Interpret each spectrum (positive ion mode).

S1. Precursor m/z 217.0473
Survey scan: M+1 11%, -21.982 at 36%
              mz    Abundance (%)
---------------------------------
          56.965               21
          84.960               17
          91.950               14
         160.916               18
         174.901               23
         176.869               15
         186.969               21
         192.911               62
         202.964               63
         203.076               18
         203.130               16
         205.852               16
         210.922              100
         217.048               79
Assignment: Likely inorganic or metal-containing ion. Estimated probability 0.80. Observed at 350 s. CE 40.

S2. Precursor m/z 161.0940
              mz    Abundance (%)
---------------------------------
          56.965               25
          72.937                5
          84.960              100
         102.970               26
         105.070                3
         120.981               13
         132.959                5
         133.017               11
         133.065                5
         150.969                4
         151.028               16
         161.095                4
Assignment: Composition C9H14NaO+; not identified further. This ion alone may not settle the call. Much of the strong signal is not assigned to this ion. The spectrum may be mixed. Observed at 368 s. CE 40.

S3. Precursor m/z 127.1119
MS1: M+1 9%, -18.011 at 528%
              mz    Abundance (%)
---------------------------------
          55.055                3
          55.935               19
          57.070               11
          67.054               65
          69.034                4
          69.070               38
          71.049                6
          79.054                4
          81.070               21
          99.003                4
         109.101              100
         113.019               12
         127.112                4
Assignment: C8H15O+; most likely C8H14O as [M+H]+. No structure assigned. A better scan would help confirm this. Estimated probability 0.89. Observed at 322 s. CE 40.
Annotated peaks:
- 57.070 C4H9+
- 67.054 C5H7+
- 69.070 C5H9+
- 71.049 C4H7O+
- 81.070 C6H9+
- 109.101 C8H13+
- 127.112 C8H15O+ precursor
Ranked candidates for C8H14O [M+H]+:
- sulcatone, CC(=O)CCC=C(C)C 0.39
- 5-Octen-2-one, CCC=CCCC(C)=O 0.05
- 3,5-dimethylcyclohexanone, CC1CC(=O)CC(C)C1 0.04
- 5-Methyl-5-hepten-2-one, CC=C(C)CCC(C)=O 0.03
- other 0.49

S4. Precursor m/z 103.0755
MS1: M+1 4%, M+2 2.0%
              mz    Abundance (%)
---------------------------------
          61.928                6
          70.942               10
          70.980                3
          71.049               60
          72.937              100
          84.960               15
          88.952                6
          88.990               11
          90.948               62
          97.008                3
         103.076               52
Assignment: C5H11O2+; most likely C5H10O2 as [M+H]+. No structure assigned. Much of the strong signal is not assigned to this ion. Observed at 336 s. CE 40.

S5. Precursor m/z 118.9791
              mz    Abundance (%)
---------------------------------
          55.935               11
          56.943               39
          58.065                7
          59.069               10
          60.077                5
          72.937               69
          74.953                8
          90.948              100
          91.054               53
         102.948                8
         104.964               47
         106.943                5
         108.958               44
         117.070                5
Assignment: Likely inorganic or metal-containing ion. Estimated probability 0.80. The spectrum may be mixed. Observed at 330 s. CE 40.

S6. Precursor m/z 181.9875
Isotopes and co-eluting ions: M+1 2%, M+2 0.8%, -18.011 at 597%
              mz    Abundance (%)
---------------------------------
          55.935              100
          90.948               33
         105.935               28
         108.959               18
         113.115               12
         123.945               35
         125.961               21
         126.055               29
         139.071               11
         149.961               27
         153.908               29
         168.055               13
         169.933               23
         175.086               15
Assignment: Likely inorganic or metal-containing ion. Estimated probability 0.80. Observed at 344 s. CE 40.

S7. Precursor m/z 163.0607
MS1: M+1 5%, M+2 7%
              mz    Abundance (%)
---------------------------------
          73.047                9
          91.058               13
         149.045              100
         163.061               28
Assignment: Likely siloxane background ion. Estimated probability 0.95. Observed at 342 s. CE 40.

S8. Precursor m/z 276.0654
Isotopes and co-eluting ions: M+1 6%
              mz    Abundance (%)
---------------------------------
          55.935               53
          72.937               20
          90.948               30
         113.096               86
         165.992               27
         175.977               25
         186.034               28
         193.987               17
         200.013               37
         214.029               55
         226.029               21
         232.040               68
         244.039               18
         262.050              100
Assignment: Likely iron adduct ion: FeC10H20O5+. Estimated probability 0.88. Observed at 323 s. CE 40.

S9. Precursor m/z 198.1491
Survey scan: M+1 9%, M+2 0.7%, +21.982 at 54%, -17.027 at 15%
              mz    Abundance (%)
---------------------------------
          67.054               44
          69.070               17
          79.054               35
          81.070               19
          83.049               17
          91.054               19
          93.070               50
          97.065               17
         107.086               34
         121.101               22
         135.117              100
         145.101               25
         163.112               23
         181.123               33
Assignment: Tentative composition C11H20NO2+. This spectrum alone may not be enough to confirm it. Estimated probability 0.84. Observed at 345 s. CE 40.
Annotated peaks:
- 67.054 C5H7+
- 69.070 C5H9+
- 79.054 C6H7+
- 81.070 C6H9+
- 83.049 C5H7O+
- 91.054 C7H7+
- 93.070 C7H9+
- 97.065 C6H9O+
- 107.086 C8H11+
- 121.101 C9H13+
- 135.117 C10H15+
- 145.101 C11H13+
- 163.112 C11H15O+
- 181.123 C11H17O2+

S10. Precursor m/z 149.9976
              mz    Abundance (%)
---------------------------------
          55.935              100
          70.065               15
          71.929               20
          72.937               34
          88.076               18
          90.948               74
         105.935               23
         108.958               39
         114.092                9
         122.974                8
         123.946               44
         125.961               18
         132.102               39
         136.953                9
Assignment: Likely inorganic or metal-containing ion. Estimated probability 0.80. The spectrum may be mixed. Observed at 329 s. CE 40.

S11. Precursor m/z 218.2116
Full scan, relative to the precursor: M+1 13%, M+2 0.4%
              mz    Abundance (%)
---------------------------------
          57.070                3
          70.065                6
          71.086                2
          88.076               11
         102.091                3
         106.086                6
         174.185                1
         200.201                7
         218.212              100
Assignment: Tentatively 2-[2-hydroxyethyl(octyl)amino]ethanol, CCCCCCCCN(CCO)CCO (C12H27NO2, [M+H]+). Class: Organonitrogen compounds. Estimated probability 0.60. Observed at 332 s. CE 40.
Annotated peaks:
- 57.070 C4H9+
- 70.065 C4H8N+
- 71.086 C5H11+
- 88.076 C4H10NO+
- 102.091 C5H12NO+
- 106.086 C4H12NO2+
- 174.185 C10H24NO+
- 200.201 C12H26NO+
- 218.212 C12H28NO2+ precursor
Ranked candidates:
- 2-[2-hydroxyethyl(octyl)amino]ethanol, CCCCCCCCN(CCO)CCO as [M+H]+ 0.60
- Dodecanoic acid, CCCCCCCCCCCC(=O)O as [M+NH4]+ 0.07
- other 0.33

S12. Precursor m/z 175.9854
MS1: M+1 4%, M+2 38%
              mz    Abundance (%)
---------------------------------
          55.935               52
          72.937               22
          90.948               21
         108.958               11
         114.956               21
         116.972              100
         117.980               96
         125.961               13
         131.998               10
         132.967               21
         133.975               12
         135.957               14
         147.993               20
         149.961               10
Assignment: Likely inorganic or metal-containing ion. Estimated probability 0.80. Observed at 324 s. CE 40.

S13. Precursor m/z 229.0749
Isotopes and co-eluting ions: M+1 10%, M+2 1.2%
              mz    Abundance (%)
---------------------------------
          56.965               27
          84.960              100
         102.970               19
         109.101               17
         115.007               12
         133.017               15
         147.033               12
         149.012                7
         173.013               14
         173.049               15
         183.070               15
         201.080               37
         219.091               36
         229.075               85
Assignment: Likely calcium adduct ion: CaC9H17O4+. Estimated probability 0.57. Observed at 322 s. CE 40.

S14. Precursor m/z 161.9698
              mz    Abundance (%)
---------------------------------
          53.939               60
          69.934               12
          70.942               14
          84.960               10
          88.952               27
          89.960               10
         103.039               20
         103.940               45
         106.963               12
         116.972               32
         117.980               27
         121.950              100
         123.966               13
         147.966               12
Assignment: Likely inorganic or metal-containing ion. Estimated probability 0.80. The spectrum may be mixed. Observed at 336 s. CE 40.

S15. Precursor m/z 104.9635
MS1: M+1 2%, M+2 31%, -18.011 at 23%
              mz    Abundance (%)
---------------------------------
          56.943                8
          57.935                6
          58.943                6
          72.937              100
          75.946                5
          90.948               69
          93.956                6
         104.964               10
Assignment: Likely inorganic or metal-containing ion. Estimated probability 0.80. Observed at 364 s. CE 40.

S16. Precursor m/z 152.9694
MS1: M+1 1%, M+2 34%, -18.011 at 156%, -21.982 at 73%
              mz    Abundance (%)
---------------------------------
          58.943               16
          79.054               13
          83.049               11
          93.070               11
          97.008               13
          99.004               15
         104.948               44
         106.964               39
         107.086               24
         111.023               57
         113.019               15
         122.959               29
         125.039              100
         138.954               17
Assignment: Neutral losses: CH2O to 122.959, CH2O2 to 106.964. No formula scored well. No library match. Observed at 358 s. CE 40.

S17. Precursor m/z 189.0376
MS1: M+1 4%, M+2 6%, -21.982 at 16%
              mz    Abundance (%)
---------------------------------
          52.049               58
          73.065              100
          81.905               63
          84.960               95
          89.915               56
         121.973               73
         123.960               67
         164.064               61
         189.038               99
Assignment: Likely inorganic or metal-containing ion. Estimated probability 0.65. Observed at 347 s. CE 40.

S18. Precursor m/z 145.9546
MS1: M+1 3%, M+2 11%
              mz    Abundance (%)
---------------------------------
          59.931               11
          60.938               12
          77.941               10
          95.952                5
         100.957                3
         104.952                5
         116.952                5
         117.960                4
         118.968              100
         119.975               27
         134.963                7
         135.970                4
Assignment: Likely inorganic or metal-containing ion. Estimated probability 0.80. Observed at 334 s. CE 40.

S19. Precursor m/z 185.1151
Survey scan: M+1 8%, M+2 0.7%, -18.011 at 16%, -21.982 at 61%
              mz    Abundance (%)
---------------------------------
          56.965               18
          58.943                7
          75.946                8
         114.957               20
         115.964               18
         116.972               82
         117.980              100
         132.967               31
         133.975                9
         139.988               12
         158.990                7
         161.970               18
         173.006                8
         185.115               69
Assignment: Likely inorganic or metal-containing ion. Estimated probability 0.80. Observed at 335 s. CE 40.

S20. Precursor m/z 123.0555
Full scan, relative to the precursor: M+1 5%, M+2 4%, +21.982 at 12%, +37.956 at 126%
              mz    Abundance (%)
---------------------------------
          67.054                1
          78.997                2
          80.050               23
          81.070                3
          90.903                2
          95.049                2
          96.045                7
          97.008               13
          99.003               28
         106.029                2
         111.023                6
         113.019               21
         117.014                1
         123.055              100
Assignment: [M+H]+ of C6H6N2O, probably Nicotinamide, NC(=O)c1cccnc1. Observed at 353 s. CE 40.

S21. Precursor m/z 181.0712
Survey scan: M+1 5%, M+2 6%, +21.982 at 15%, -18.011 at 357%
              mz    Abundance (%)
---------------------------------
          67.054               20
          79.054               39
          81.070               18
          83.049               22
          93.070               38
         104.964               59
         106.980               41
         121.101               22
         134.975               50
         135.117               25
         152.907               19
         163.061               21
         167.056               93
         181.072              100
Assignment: Tentative composition C6H13O6+. This spectrum alone may not be enough to confirm it. Observed at 345 s. CE 40.

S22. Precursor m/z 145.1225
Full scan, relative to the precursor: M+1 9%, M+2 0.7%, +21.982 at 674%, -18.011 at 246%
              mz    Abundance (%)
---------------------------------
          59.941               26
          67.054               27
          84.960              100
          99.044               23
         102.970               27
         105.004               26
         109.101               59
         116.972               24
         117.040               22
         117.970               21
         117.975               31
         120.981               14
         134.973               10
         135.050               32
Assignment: Composition C8H17O2+; not identified further. A better scan would help confirm this. Much of the strong signal is not assigned to this ion. Observed at 322 s. CE 40.

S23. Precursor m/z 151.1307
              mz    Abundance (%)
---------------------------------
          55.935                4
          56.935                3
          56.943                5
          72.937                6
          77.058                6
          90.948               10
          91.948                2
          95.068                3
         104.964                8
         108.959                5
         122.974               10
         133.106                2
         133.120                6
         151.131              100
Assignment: Neutral losses: H2O to 133.120. No formula scored well. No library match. The spectrum may be mixed. Observed at 323 s. CE 40.

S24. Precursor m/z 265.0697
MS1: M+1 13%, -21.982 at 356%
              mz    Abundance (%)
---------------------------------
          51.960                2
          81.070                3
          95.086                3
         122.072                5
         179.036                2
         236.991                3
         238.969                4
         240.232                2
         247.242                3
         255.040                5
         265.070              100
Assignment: Composition C12H10N4NaO2+; not identified further. This ion alone may not settle the call. Observed at 340 s. CE 40.

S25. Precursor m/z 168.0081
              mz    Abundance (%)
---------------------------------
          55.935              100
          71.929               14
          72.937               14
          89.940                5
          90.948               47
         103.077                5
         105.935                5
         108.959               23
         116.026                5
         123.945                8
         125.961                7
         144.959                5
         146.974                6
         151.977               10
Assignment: Likely inorganic or metal-containing ion. Estimated probability 0.80. The spectrum may be mixed. Observed at 324 s. CE 40.

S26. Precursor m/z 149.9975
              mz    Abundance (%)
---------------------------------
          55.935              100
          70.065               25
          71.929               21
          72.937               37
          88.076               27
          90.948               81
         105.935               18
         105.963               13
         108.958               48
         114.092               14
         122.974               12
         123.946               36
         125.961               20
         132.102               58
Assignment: Likely inorganic or metal-containing ion. Estimated probability 0.80. The spectrum may be mixed. Observed at 364 s. CE 40.

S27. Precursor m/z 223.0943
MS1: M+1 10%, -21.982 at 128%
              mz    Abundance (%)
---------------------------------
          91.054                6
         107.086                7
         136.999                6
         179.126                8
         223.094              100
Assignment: Tentative composition C10H16NaO4+. Observed at 346 s. CE 40.

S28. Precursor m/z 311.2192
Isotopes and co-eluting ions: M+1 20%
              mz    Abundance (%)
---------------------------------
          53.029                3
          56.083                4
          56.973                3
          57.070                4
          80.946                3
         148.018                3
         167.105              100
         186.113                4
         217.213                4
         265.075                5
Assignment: Tentative composition C16H32NaO4+. Estimated probability 0.72. Observed at 324 s. CE 40.
Annotated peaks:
- 167.105 C8H16NaO2+

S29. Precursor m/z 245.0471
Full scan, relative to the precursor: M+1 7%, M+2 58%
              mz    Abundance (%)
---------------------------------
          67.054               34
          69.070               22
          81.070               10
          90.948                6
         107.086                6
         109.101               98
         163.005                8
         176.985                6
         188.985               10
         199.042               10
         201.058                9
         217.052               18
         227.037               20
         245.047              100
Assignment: Neutral losses: H2O to 227.037, CO to 217.052, CH2O2 to 199.042, C4H8 to 188.985. Tentative formulas, best first: C10H13O5S+ (85% of fragment height). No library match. Observed at 322 s. CE 40.

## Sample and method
Species: Mus musculus
Instrument: Thermo Q Exactive HF hybrid Orbitrap
Study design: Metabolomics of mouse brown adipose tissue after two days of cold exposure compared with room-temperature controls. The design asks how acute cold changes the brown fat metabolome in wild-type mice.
Material: brown adipose tissue
Method: positive mode, BEH C18
Genotype: wild type
Treatment: cold exposure 4 C
Time: 2 days
Study: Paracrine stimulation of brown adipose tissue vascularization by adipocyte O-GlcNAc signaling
